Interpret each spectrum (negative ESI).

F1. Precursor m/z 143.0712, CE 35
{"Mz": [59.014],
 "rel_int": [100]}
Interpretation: Ion C7H11O3-, likely [M-H]- of C7H12O3; structure open. The spectrum may be mixed. Eluted at 19.4 min.
Peak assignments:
- 59.014: C2H3O2- loss of C5H8O

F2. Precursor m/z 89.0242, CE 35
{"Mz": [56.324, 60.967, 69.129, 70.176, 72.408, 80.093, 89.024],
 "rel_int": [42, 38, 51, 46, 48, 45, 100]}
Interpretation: Ion formula C3H5O3-; adduct and structure open. May be an in-source fragment. Some main peaks are unassigned, so the spectrum may be mixed. Eluted at 19.4 min.

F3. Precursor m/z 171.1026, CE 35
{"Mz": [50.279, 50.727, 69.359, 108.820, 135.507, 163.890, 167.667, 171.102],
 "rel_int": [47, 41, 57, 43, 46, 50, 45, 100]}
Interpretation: Tentative composition C9H15O3-. A better scan would help confirm this. Some main peaks are unassigned, so the spectrum may be mixed. Eluted at 19.4 min.

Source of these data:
Sample origin: Vibrio cholerae
Mass spectrometer: Thermo Fusion Orbitrap
Study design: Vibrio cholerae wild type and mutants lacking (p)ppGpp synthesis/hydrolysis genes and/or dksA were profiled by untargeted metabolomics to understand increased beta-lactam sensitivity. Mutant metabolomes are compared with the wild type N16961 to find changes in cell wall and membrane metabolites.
Sample: strain: N16961 background; material: bacterial cells; genotype: wild type; method: hilic neg; sample source: Bacterial origin
Dataset: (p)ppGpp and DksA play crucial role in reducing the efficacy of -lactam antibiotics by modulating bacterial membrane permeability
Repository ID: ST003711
